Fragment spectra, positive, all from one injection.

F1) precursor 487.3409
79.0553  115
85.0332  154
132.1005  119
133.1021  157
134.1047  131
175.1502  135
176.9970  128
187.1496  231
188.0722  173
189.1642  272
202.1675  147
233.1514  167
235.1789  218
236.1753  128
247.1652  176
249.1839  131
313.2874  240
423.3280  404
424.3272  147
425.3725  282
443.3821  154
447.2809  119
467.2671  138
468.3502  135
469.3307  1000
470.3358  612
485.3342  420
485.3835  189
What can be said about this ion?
Ion formula C30H47O5+; adduct and structure open. tR 8.5 min.

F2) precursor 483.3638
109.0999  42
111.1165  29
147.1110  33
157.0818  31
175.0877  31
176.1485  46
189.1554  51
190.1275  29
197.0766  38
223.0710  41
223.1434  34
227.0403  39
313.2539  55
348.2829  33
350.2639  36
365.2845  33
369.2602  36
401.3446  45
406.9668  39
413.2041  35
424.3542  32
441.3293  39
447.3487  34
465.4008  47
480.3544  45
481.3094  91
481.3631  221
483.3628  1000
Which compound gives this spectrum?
By mass alone: 111.1165 C8H15+. tR 9.5 min.

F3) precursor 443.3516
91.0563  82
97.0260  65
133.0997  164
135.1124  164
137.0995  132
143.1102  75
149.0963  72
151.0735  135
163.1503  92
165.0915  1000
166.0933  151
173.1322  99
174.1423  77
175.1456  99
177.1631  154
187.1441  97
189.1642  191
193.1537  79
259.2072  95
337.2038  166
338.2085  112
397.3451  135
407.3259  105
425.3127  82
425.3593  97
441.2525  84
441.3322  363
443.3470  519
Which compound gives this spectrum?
Losses from the precursor: CH2O2 to 397.3451. By mass alone: 173.1322 C13H17+, 165.0915 C10H13O2+, 149.0963 C10H13O+, 135.1124 C5H15N2O2+. tR 9.8 min.

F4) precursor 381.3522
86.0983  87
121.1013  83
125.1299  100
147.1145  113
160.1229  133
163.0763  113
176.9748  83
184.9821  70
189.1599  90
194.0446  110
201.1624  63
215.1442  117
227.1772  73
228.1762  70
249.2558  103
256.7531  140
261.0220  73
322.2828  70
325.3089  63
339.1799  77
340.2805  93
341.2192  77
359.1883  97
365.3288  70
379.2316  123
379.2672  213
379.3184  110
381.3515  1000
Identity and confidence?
By mass alone: 121.1013 C9H13+. tR 11.1 min.

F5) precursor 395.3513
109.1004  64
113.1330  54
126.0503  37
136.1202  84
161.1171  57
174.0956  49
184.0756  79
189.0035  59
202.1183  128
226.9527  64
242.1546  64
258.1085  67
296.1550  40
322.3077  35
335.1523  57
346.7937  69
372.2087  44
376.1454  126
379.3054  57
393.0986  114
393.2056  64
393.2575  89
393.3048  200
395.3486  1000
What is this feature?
By mass alone: 161.1171 C8H17O3+, 113.1330 C8H17+. tR 12.1 min.

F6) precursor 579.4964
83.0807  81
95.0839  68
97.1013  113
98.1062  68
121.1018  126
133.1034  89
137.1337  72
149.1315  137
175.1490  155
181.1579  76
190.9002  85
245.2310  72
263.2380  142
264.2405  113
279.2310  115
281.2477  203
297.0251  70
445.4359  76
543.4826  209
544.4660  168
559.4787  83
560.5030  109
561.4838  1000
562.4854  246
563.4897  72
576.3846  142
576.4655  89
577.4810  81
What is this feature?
Tentative composition C36H67O5+. A better scan would help confirm this. tR 12.4 min.

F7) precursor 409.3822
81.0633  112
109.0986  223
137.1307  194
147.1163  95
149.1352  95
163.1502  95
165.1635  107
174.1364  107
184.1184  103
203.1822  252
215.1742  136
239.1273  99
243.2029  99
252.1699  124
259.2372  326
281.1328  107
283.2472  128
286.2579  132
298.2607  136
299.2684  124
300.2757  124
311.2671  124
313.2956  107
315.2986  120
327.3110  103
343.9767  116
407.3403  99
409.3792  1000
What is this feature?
By mass alone: 165.1635 C12H21+, 147.1163 C11H15+. tR 12.6 min.

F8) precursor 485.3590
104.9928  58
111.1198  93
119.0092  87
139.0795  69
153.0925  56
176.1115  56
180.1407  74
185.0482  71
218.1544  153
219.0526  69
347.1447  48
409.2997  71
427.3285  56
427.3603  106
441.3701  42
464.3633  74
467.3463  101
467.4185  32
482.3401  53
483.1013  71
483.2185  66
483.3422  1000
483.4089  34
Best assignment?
Ranked ion formulas (unconfirmed): C26H49N2O6+ (score 0.64, explains 45%). The first would be C26H48N2O6 as [M+H]+. Assuming C26H49N2O6+: fragment formulas: 467.3463 C26H47N2O5+, 441.3701 C25H49N2O4+, 218.1544 C14H20NO+, 119.0092 C2H3N2O4+. tR 12.9 min.

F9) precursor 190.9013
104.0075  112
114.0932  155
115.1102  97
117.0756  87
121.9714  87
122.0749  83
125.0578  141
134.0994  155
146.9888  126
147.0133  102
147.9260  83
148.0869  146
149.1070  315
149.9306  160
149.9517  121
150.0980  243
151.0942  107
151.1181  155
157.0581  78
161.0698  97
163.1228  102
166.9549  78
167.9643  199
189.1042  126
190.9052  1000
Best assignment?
Unassigned. tR 13.0 min.

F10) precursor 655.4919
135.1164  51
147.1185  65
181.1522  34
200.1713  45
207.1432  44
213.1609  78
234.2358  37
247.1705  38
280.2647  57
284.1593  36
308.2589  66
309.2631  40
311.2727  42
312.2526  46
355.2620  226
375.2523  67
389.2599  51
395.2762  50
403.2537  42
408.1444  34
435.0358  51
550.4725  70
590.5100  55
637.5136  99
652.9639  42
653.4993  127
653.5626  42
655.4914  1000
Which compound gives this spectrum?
By mass alone: 135.1164 C10H15+. tR 13.2 min.

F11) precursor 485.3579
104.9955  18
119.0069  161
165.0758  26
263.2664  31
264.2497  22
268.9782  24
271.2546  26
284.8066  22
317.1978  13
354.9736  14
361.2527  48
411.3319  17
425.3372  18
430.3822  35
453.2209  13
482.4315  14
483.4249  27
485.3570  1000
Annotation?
Losses from the precursor: C2H4O2 to 425.3372. By mass alone: 165.0758 C6H13O5+. tR 13.5 min.

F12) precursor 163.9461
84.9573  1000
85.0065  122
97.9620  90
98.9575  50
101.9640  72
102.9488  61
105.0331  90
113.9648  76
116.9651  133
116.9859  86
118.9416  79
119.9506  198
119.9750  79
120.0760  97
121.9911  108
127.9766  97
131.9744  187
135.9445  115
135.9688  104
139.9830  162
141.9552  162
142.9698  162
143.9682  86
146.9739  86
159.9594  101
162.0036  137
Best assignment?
Likely inorganic or metal-containing ion. tR 15.0 min.

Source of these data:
Organism or sample type: Mus musculus
Mass spectrometer: maXis
Preparation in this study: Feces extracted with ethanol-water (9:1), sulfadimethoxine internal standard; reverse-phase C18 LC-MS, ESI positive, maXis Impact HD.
This injection: antibiotics: none; strain: FVB; treatment: normal chow diet; method: reverse phase C18, ESI positive, maXis Impact HD; material: feces; extract: ethanol-water (9:1); time: 2-3 months
Title: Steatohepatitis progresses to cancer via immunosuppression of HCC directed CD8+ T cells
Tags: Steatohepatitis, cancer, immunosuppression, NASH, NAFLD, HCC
